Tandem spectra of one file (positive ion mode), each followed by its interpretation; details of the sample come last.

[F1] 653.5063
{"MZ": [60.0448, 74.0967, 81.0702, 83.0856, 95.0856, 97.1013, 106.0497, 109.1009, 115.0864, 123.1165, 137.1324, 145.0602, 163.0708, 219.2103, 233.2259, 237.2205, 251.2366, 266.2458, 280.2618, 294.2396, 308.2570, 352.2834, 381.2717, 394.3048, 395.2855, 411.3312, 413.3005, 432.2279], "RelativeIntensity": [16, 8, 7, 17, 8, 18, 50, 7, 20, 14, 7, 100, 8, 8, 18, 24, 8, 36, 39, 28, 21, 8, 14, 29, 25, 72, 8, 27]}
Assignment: Likely formula C37H68N2O7 ([M+H]+, ion C37H69N2O7+). Likely class: Carboxylic acids and derivatives. Confidence 0.75. RT 26.6 min.
Structure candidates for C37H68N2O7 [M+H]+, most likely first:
  CC(C)CCCCCCCC=CCCC(=O)OC(CCCCCCCCCCCC(C)C)CC(=O)NCC(=O)NC(CO)C(=O)O: 0.21
  CCCCCCC=CCCCCCCCC(=O)OC(CCCCCCCC)CCCCCCC(=O)NCC(=O)NC(CO)C(=O)O: 0.14
  CCCCCC=CCCCCCCCC(=O)OC(CCCCCCCC)CCCCCCCC(=O)NCC(=O)NC(CO)C(=O)O: 0.08
  CCCC=CCCCCCCCC(=O)OC(CCCCCCCCCC)CCCCCCCC(=O)NCC(=O)NC(CO)C(=O)O: 0.05
  something else: 0.52
Peak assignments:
  413.3005 = C22H41N2O5+
  352.2834 = C21H38NO3+
  308.2570 = C19H34NO2+
  251.2366 = C17H31O+
  237.2205 = C16H29O+
  233.2259 = C17H29+
  219.2103 = C16H27+
  163.0708 = C5H11N2O4+
  145.0602 = C5H9N2O3+
  137.1324 = C10H17+
  123.1165 = C9H15+
  115.0864 = C5H11N2O+
  109.1009 = C8H13+
  106.0497 = C3H8NO3+
  97.1013 = C7H13+
  95.0856 = C7H11+
  83.0856 = C6H11+
  81.0702 = C6H9+
  74.0967 = C4H12N+
  60.0448 = C2H6NO+

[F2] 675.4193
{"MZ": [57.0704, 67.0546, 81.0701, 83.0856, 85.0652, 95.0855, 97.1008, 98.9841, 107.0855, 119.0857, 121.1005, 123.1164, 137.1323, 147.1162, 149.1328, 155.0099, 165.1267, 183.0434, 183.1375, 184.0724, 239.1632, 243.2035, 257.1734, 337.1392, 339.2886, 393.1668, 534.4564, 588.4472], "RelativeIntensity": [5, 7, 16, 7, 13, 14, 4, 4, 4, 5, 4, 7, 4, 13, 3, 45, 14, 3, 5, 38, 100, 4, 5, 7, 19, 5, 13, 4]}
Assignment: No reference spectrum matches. Candidate ion formulas, none certain: C35H64O10P+ (100% of fragment height). Fragments with one fitting formula: 147.1162 C11H15+, 123.1164 C9H15+, 95.0855 C7H11+, 85.0652 C5H9O+, 83.0856 C6H11+, 81.0701 C6H9+, 67.0546 C5H7+. RT 26.7 min.

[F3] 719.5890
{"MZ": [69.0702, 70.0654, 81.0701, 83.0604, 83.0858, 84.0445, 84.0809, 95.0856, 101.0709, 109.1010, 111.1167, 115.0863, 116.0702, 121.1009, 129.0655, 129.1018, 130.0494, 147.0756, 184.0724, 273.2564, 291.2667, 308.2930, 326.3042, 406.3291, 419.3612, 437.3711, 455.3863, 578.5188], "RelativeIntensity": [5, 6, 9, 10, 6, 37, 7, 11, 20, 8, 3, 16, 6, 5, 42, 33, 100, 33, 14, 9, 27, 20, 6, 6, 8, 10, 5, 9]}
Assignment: Best ion formula, uncertain: C41H80N2NaO6+. This ion alone may not settle the call. Confidence 0.64. RT 26.8 min.
Peak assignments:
  455.3863 = C29H52NaO2+
  437.3711 = C24H50N2NaO3+
  406.3291 = C23H45NNaO3+
  326.3042 = C20H40NO2+
  308.2930 = C18H39NNaO+
  291.2667 = C20H35O+
  273.2564 = C20H33+
  147.0756 = C5H11N2O3+
  130.0494 = C5H8NO3+
  129.1018 = C6H13N2O+
  129.0655 = C5H9N2O2+
  121.1009 = C9H13+
  116.0702 = C5H10NO2+
  115.0863 = C5H11N2O+
  109.1010 = C8H13+
  101.0709 = C4H9N2O+
  95.0856 = C7H11+
  84.0809 = C5H10N+
  84.0445 = C4H6NO+
  83.0858 = C6H11+
  83.0604 = C4H7N2+
  81.0701 = C6H9+
  70.0654 = C4H8N+
  69.0702 = C5H9+

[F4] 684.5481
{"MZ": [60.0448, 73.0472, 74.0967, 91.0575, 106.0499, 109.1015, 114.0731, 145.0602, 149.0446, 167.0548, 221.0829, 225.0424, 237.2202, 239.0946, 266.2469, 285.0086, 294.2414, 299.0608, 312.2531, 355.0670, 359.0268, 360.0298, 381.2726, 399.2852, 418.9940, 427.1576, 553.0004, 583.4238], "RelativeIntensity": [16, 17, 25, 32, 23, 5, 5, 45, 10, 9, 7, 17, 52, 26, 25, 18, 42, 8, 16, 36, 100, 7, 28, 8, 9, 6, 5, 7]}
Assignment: The ion is C38H74N3O7+. Confidence 0.99. RT 26.9 min.
Peak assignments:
  399.2852 = C21H39N2O5+
  312.2531 = C18H34NO3+
  294.2414 = C18H32NO2+
  266.2469 = C17H32NO+
  239.0946 = C15H13NO2+•
  237.2202 = C16H29O+
  167.0548 = C5H11O6+
  149.0446 = C5H9O5+
  145.0602 = C5H9N2O3+
  109.1015 = C8H13+
  106.0499 = C3H8NO3+
  74.0967 = C4H12N+
  60.0448 = C2H6NO+

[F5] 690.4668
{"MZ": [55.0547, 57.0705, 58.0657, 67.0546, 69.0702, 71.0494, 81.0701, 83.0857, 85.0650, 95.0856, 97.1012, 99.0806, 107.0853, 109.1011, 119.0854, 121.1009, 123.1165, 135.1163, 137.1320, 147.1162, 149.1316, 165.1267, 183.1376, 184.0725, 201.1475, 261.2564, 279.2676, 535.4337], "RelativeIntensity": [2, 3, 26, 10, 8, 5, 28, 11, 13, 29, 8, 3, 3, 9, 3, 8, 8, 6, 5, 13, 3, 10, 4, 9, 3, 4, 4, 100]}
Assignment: Likely formula C36H68NO9P ([M+H]+, ion C36H69NO9P+). Confidence 0.75. RT 26.9 min.
Peak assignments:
  535.4337 = C33H59O5+
  184.0725 = C5H15NO4P+
  183.1376 = C11H19O2+
  165.1267 = C11H17O+
  147.1162 = C11H15+
  137.1320 = C10H17+
  135.1163 = C10H15+
  123.1165 = C9H15+
  121.1009 = C9H13+
  109.1011 = C8H13+
  97.1012 = C7H13+
  95.0856 = C7H11+
  85.0650 = C5H9O+
  83.0857 = C6H11+
  81.0701 = C6H9+
  71.0494 = C4H7O+
  69.0702 = C5H9+
  67.0546 = C5H7+
  58.0657 = C3H8N+

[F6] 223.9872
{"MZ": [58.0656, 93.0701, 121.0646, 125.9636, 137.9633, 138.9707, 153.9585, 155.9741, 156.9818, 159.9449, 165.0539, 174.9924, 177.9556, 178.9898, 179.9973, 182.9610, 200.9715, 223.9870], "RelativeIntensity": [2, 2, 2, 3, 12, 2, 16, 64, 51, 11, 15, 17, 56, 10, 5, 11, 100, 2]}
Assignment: Reads as inorganic or metal-containing ion. Confidence 0.80. RT 26.7 min.

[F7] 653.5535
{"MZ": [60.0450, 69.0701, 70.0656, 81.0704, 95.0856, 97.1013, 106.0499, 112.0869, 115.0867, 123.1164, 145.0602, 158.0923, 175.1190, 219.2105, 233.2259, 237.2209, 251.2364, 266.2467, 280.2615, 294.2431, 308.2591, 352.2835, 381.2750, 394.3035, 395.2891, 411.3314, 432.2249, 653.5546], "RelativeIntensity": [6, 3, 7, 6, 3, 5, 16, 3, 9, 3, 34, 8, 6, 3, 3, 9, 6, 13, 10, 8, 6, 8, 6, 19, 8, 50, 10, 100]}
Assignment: Likely formula C37H72N4O5 ([M+H]+, ion C37H73N4O5+). Likely class: Carboxylic acids and derivatives. This scan alone may not settle the call. Confidence 0.83. RT 26.7 min.
Peak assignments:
  653.5546 = C37H73N4O5+ (precursor)
  411.3314 = C22H43N4O3+
  395.2891 = C22H39N2O4+
  381.2750 = C21H37N2O4+
  352.2835 = C21H38NO3+
  308.2591 = C19H34NO2+
  294.2431 = C18H32NO2+
  266.2467 = C17H32NO+
  251.2364 = C17H31O+
  237.2209 = C16H29O+
  233.2259 = C17H29+
  219.2105 = C16H27+
  175.1190 = C6H15N4O2+
  158.0923 = C6H12N3O2+
  145.0602 = C5H9N2O3+
  123.1164 = C9H15+
  115.0867 = C5H11N2O+
  112.0869 = C5H10N3+
  106.0499 = C3H8NO3+
  97.1013 = C7H13+
  95.0856 = C7H11+
  81.0704 = C6H9+
  70.0656 = C4H8N+
  69.0701 = C5H9+
  60.0450 = C2H6NO+

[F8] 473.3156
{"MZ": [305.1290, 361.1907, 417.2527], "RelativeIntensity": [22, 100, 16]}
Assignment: Best ion formula, uncertain: C29H46O3P+. Confidence 0.72. RT 26.5 min.
Structure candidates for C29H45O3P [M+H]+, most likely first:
  CC(C)(C)c1ccc(OP(C)(=O)Oc2ccc(C(C)(C)C)cc2C(C)(C)C)c(C(C)(C)C)c1: 0.30
  bis(2,4-ditert-butylphenyl) methyl phosphite, COP(Oc1ccc(C(C)(C)C)cc1C(C)(C)C)Oc1ccc(C(C)(C)C)cc1C(C)(C)C: 0.11
  Cc1cc(C(C)(C)C)c(OP(O)Oc2ccc(C(C)(C)C)cc2C(C)(C)C)c(C(C)(C)C)c1: 0.04
  Cc1cc(C(C)(C)C)cc(C(C)(C)C)c1OP(O)Oc1ccc(C(C)(C)C)cc1C(C)(C)C: 0.03
  something else: 0.52
Peak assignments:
  361.1907 = C21H30O3P+
  305.1290 = C17H22O3P+

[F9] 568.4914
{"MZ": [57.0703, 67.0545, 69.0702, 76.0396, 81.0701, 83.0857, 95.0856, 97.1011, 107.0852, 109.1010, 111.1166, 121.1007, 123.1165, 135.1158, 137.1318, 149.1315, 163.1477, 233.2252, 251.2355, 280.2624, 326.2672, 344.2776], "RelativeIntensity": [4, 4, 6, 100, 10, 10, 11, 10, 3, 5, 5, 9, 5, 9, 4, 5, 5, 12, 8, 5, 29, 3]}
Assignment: Tentatively CC(C)CCCCCCCCCCCC(=O)OC(CCCCCCCCCCCC(C)C)CC(=O)NCC(=O)O or a related isomer (C34H65NO5, [M+H]+). Likely class: Carboxylic acids and derivatives. Confidence 0.52. RT 26.7 min.
Structure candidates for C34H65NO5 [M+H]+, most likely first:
  CC(C)CCCCCCCCCCCC(=O)OC(CCCCCCCCCCCC(C)C)CC(=O)NCC(=O)O: 0.30
  something else: 0.70
Peak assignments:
  326.2672 = C19H36NO3+
  280.2624 = C18H34NO+
  233.2252 = C17H29+
  163.1477 = C12H19+
  149.1315 = C11H17+
  137.1318 = C10H17+
  135.1158 = C10H15+
  123.1165 = C9H15+
  121.1007 = C9H13+
  111.1166 = C8H15+
  109.1010 = C8H13+
  97.1011 = C7H13+
  95.0856 = C7H11+
  83.0857 = C6H11+
  81.0701 = C6H9+
  76.0396 = C2H6NO2+
  69.0702 = C5H9+
  67.0545 = C5H7+
  57.0703 = C4H9+

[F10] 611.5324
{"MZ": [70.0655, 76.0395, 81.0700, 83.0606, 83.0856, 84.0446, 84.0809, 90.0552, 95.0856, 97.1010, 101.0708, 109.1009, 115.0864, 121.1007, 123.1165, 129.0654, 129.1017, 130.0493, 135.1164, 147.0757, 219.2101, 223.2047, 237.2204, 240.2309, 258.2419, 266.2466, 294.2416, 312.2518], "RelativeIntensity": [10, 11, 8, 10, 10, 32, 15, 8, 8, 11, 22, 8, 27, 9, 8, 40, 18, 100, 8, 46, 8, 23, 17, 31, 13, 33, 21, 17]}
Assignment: [M+H]+ of C36H70N2O5; probably (3-(tetradecanoyloxy)hexadecanoyl)lysine, CCCCCCCCCCCCCC(=O)OC(CCCCCCCCCCCCC)CC(=O)NC(CCCCN)C(=O)O or a near isomer. Confidence 0.77. RT 26.6 min.
Peak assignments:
  312.2518 = C18H34NO3+
  294.2416 = C18H32NO2+
  266.2466 = C17H32NO+
  258.2419 = C15H32NO2+
  240.2309 = C15H30NO+
  237.2204 = C16H29O+
  223.2047 = C15H27O+
  219.2101 = C16H27+
  147.0757 = C5H11N2O3+
  135.1164 = C10H15+
  130.0493 = C5H8NO3+
  129.1017 = C6H13N2O+
  129.0654 = C5H9N2O2+
  123.1165 = C9H15+
  121.1007 = C9H13+
  115.0864 = C5H11N2O+
  109.1009 = C8H13+
  101.0708 = C4H9N2O+
  97.1010 = C7H13+
  95.0856 = C7H11+
  90.0552 = C3H8NO2+
  84.0809 = C5H10N+
  84.0446 = C4H6NO+
  83.0856 = C6H11+
  83.0606 = C4H7N2+
  81.0700 = C6H9+
  76.0395 = C2H6NO2+
  70.0655 = C4H8N+

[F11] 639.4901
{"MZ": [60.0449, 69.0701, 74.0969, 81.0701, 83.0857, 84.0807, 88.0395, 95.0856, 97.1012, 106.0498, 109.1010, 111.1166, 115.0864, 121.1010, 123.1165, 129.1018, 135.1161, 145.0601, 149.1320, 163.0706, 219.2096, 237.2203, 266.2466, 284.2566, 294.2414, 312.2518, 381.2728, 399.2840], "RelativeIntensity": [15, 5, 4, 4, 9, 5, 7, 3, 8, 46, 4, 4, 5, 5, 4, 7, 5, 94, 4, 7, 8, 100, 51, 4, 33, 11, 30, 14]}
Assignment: Likely formula C36H66N2O7 ([M+H]+, ion C36H67N2O7+). Confidence 1.00. RT 26.8 min.
Structure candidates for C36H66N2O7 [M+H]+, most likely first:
  CC(C)CCCCCCCC=CCCC(=O)OC(CCCCCCCCCCC(C)C)CC(=O)NCC(=O)NC(CO)C(=O)O: 0.30
  CCCCCC=CCCCCCCCC(=O)OC(CCCCCCCC)CCCCCCC(=O)NCC(=O)NC(CO)C(=O)O: 0.11
  something else: 0.59
Peak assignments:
  399.2840 = C21H39N2O5+
  381.2728 = C21H37N2O4+
  312.2518 = C18H34NO3+
  294.2414 = C18H32NO2+
  266.2466 = C17H32NO+
  237.2203 = C16H29O+
  219.2096 = C16H27+
  163.0706 = C5H11N2O4+
  145.0601 = C5H9N2O3+
  135.1161 = C10H15+
  129.1018 = C6H13N2O+
  123.1165 = C9H15+
  121.1010 = C9H13+
  115.0864 = C5H11N2O+
  106.0498 = C3H8NO3+
  97.1012 = C7H13+
  88.0395 = C3H6NO2+
  84.0807 = C5H10N+
  83.0857 = C6H11+
  81.0701 = C6H9+
  69.0701 = C5H9+
  60.0449 = C2H6NO+

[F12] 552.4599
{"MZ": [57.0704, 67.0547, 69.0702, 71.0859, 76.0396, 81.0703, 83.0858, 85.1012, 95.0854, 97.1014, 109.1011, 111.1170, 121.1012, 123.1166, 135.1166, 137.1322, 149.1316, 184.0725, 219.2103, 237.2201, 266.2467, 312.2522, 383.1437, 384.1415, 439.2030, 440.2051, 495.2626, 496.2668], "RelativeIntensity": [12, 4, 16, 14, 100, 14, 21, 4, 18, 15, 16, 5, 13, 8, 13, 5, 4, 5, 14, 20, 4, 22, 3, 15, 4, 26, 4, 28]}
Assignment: Likely formula C33H61NO5 ([M+H]+, ion C33H62NO5+). Confidence 0.97. RT 26.6 min.
Structure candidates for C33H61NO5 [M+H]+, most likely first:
  CC(C)CCCCCCCC=CCCC(=O)OC(CCCCCCCCCCC(C)C)CC(=O)NCC(=O)O: 0.18
  2-[8-[(Z)-pentadec-9-enoyl]oxyhexadecanoylamino]acetic acid, CCCCCC=CCCCCCCCC(=O)OC(CCCCCCCC)CCCCCCC(=O)NCC(=O)O: 0.06
  2-[8-[(Z)-hexadec-9-enoyl]oxypentadecanoylamino]acetic acid, CCCCCCC=CCCCCCCCC(=O)OC(CCCCCCC)CCCCCCC(=O)NCC(=O)O: 0.03
  something else: 0.73
Peak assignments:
  312.2522 = C18H34NO3+
  237.2201 = C16H29O+
  219.2103 = C16H27+
  137.1322 = C10H17+
  135.1166 = C10H15+
  123.1166 = C9H15+
  121.1012 = C9H13+
  111.1170 = C8H15+
  109.1011 = C8H13+
  97.1014 = C7H13+
  95.0854 = C7H11+
  83.0858 = C6H11+
  81.0703 = C6H9+
  76.0396 = C2H6NO2+
  71.0859 = C5H11+
  69.0702 = C5H9+
  67.0547 = C5H7+
  57.0704 = C4H9+

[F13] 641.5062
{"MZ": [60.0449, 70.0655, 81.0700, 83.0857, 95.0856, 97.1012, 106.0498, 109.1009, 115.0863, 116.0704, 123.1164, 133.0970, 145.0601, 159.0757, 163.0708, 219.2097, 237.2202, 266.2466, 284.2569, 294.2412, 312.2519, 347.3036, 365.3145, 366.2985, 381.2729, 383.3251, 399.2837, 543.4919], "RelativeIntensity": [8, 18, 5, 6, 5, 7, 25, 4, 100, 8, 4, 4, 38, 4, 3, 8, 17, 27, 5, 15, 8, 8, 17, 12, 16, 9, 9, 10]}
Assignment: Tentatively Topostin D (D640), CCCCCCCCCCCCCC(CC(=O)NCC(=O)NC(CO)C(=O)O)OC(=O)CCCCCCCCCCCC(C)C or a related isomer (C36H68N2O7, [M+H]+). Confidence 0.52. RT 26.7 min.
Structure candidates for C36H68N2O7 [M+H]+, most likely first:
  NAGlySer 15:0/16:0, CCCCCCCCCCCCCCC(=O)OC(CCCCCCCC)CCCCCCC(=O)NCC(=O)NC(CO)C(=O)O: 0.09
  CC(C)CCCCCCCCCCCC(=O)OC(CCCCCCCCCCC(C)C)CC(=O)NCC(=O)NC(CO)C(=O)O: 0.07
  Topostin D (D640), CCCCCCCCCCCCCC(CC(=O)NCC(=O)NC(CO)C(=O)O)OC(=O)CCCCCCCCCCCC(C)C: 0.07
  something else: 0.77
Peak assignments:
  399.2837 = C21H39N2O5+
  383.3251 = C22H43N2O3+
  381.2729 = C21H37N2O4+
  366.2985 = C22H40NO3+
  365.3145 = C22H41N2O2+
  312.2519 = C18H34NO3+
  294.2412 = C18H32NO2+
  284.2569 = C17H34NO2+
  266.2466 = C17H32NO+
  237.2202 = C16H29O+
  219.2097 = C16H27+
  145.0601 = C5H9N2O3+
  123.1164 = C9H15+
  116.0704 = C5H10NO2+
  115.0863 = C5H11N2O+
  109.1009 = C8H13+
  106.0498 = C3H8NO3+
  97.1012 = C7H13+
  95.0856 = C7H11+
  83.0857 = C6H11+
  81.0700 = C6H9+
  70.0655 = C4H8N+
  60.0449 = C2H6NO+

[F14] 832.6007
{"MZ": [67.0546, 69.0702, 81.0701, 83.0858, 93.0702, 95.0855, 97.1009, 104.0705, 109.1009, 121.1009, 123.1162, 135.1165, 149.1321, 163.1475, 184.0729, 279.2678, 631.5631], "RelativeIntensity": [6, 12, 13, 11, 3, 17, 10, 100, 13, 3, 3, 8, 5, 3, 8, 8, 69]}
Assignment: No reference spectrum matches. No formula scored well. Fragments with one fitting formula: 149.1321 C11H17+, 135.1165 C10H15+, 109.1009 C8H13+, 104.0705 C4H10NO2+, 97.1009 C7H13+, 95.0855 C7H11+, 83.0858 C6H11+, 81.0701 C6H9+, 69.0702 C5H9+, 67.0546 C5H7+. RT 26.7 min.

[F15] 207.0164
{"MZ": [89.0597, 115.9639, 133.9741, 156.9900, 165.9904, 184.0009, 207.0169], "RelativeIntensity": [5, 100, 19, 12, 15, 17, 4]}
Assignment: Reads as inorganic or metal-containing ion. Confidence 0.80. RT 26.4 min.

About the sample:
Species: Aquimarina amphilecti
Acquired on: Q Exactive Plus
Preparation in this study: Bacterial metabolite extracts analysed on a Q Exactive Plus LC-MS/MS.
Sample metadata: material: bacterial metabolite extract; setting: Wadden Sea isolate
Study: microbeMASST submission MPI Bremen
